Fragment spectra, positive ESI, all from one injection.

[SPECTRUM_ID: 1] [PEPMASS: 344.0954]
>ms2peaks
69.9267,1
95.0602,20 (C5H7N2+)
109.0447,20 (C7H6F+)
123.0239,7
274.0424,3 (C15H10ClFNO+ loss of C3H6N2)
297.0577,3 (C17H11ClFN2+ loss of CH5NO)
315.0688,26 (C17H13ClFN2O+ loss of CH3N)
344.0951,100 (C18H16ClFN3O+ (precursor))
C18H16ClFN3O+; most likely C18H15ClFN3O as [M+H]+. No structure assigned. Estimated probability 0.90.
Ranked candidates for C18H15ClFN3O [M+H]+: Cc1ncc(CN)n1-c1ccc(Cl)cc1C(=O)c1ccccc1F: 0.49 | something else: 0.51

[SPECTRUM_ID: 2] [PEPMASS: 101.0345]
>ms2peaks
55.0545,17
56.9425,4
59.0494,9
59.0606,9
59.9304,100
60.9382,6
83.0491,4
C3H5N2O2+; most likely C3H4N2O2 as [M+H]+. No structure assigned. Some main peaks are unassigned, so the spectrum may be mixed.

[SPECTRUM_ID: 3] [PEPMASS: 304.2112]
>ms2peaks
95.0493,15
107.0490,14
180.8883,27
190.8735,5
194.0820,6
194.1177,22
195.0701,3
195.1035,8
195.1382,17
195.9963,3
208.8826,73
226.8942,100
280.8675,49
Small ions: 95.0493 C6H7O+.

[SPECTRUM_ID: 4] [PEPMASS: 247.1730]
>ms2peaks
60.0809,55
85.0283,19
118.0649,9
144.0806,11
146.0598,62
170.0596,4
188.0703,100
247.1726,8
Small ions: 60.0809 C3H10N+.

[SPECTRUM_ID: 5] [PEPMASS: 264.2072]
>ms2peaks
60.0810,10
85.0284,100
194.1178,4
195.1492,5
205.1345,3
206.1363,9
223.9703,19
Small ions: 60.0810 C3H10N+.

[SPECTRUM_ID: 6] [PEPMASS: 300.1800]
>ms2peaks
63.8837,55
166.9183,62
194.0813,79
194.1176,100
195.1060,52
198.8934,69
Ion formula probably C15H26NO5+. Some main peaks are unassigned, so the spectrum may be mixed.

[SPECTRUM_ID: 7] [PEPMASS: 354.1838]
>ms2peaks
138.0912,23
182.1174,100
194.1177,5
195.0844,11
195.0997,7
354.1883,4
Formula candidates: C17H28N3O3S+ (score 0.60, explains 90%). Top candidate: [M+H]+ of C17H27N3O3S. Assuming C17H28N3O3S+: peaks explained: 195.0844 C11H15OS+, 194.1177 C11H16NO2+, 182.1174 C10H16NO2+, 138.0912 C8H12NO+.

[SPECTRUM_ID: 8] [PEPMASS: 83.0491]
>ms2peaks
53.0389,5 (C4H5+ loss of CH2O)
55.0545,100 (C4H7+ loss of CO)
83.0492,100 (C5H7O+ (precursor))
C5H7O+; most likely C5H6O as [M+H]+. No structure assigned. Estimated probability 0.87.

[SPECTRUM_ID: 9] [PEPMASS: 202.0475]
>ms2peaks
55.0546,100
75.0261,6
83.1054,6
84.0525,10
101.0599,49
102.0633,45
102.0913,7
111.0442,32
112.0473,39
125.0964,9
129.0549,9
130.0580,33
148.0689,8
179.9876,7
Small ions: 129.0549 C6H9O3+, 111.0442 C6H7O2+, 55.0546 C4H7+.

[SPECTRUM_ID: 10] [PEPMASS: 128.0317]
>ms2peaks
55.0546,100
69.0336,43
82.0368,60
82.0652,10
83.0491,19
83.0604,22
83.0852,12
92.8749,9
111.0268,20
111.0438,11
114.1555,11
Not annotated.

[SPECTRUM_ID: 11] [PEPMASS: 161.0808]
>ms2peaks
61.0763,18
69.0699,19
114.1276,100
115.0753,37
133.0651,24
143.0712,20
C7H13O4+; most likely C7H12O4 as [M+H]+. No structure assigned. Some main peaks are unassigned, so the spectrum may be mixed.

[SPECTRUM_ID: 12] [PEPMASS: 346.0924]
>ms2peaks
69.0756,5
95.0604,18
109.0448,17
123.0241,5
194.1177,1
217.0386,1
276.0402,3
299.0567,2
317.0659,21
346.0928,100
Formula candidates: C15H16ClF3N3O+ (score 0.09, explains 76%). Small ions: 95.0604 C5H7N2+.

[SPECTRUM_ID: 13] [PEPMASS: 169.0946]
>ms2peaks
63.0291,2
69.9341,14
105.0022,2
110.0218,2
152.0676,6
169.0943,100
Mass differences fit NH3 to 152.0676, C3H9N to 110.0218.
